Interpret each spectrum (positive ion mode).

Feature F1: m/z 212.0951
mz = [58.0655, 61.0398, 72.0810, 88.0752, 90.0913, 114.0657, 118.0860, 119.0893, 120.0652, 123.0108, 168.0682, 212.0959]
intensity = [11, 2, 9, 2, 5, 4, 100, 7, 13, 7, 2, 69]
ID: By mass alone: 120.0652 C4H10NO3+, 118.0860 C5H12NO2+, 90.0913 C4H12NO+, 72.0810 C4H10N+, 58.0655 C3H8N+. tR 597 s.

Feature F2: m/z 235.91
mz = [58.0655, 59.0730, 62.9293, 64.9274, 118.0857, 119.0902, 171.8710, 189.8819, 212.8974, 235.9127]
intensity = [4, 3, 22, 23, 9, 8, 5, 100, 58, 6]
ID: Reads as inorganic or metal-containing ion. tR 597 s.

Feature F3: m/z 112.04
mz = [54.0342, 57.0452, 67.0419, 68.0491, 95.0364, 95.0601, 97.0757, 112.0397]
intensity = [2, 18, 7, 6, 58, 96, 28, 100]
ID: By mass alone: 68.0491 C4H6N+. tR 598 s.

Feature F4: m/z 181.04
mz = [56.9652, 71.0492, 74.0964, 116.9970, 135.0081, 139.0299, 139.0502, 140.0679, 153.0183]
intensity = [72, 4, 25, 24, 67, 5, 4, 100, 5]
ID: Likely calcium adduct ion: CaC5H9N4O+. tR 599 s.

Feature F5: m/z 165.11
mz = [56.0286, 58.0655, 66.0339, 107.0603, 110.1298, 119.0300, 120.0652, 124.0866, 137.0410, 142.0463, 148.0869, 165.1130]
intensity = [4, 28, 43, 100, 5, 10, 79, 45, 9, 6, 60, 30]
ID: By mass alone: 120.0652 C4H10NO3+, 58.0655 C3H8N+. tR 602 s.

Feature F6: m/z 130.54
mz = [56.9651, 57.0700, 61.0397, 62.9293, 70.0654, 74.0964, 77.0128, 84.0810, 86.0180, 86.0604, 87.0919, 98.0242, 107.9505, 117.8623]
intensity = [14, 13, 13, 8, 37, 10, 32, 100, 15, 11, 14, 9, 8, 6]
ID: No annotation. tR 604 s.

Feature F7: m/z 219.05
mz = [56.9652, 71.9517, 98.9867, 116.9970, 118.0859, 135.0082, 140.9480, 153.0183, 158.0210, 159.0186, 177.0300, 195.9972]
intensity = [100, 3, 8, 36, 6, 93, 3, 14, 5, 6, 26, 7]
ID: Likely calcium adduct ion: CaC3H14N3O4Na+. tR 604 s.

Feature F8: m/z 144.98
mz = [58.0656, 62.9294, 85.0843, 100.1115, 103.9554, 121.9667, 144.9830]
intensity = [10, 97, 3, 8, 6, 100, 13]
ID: Reads as inorganic or metal-containing ion. tR 605 s.

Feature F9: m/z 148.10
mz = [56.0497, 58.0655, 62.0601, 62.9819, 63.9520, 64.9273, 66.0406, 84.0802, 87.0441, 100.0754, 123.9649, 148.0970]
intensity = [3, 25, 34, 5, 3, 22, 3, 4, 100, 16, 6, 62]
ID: No annotation. tR 605 s.

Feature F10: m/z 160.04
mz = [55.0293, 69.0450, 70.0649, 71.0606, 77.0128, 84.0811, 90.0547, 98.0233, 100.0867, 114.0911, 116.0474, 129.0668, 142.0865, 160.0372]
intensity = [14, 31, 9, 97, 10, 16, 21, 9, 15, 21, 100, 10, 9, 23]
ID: By mass alone: 71.0606 C3H7N2+, 69.0450 C3H5N2+, 55.0293 C2H3N2+. tR 605 s.

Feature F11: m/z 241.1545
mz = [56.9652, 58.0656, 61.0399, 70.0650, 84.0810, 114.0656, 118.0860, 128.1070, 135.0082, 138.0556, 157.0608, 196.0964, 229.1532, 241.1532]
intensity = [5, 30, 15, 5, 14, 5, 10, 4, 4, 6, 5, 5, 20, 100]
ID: By mass alone: 157.0608 C6H9N2O3+, 138.0556 C7H8NO2+, 128.1070 C7H14NO+, 118.0860 C5H12NO2+, 84.0810 C5H10N+, 70.0650 C4H8N+, 58.0656 C3H8N+. tR 606 s.

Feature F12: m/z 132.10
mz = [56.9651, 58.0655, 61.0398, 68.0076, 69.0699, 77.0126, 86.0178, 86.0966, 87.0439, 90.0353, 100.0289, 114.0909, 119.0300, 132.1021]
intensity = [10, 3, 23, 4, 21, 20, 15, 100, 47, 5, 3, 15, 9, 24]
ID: By mass alone: 87.0439 C4H7O2+, 69.0699 C5H9+. tR 606 s.

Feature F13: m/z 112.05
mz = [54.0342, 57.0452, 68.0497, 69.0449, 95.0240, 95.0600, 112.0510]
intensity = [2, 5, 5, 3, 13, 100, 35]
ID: By mass alone: 95.0240 C4H3N2O+, 68.0497 C4H6N+. tR 607 s.

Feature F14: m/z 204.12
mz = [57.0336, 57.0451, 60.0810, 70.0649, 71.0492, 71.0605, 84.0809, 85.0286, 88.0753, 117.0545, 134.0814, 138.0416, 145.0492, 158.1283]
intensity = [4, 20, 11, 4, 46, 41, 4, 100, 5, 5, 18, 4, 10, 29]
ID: By mass alone: 158.1283 C7H16N3O+, 134.0814 C5H12NO3+, 60.0810 C3H10N+. tR 608 s.

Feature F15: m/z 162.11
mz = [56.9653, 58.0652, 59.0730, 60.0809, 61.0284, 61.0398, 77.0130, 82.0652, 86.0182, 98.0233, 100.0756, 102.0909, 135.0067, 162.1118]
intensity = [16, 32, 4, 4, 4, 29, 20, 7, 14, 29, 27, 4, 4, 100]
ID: No confident match or formula. tR 610 s.

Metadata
Species: Homo sapiens
Acquired on: Q Exactive
Preparation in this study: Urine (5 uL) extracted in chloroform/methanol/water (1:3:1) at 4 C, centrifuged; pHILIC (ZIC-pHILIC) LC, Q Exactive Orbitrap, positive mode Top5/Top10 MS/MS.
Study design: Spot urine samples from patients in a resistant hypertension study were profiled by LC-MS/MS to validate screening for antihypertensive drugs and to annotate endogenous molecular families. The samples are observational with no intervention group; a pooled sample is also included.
Sample metadata: smoking: ExSmoker; clinical group: resistant hypertension patients; method: pHILIC, Q Exactive, positive mode MS/MS; extract: chloroform/methanol/water (1:3:1); material: urine
Data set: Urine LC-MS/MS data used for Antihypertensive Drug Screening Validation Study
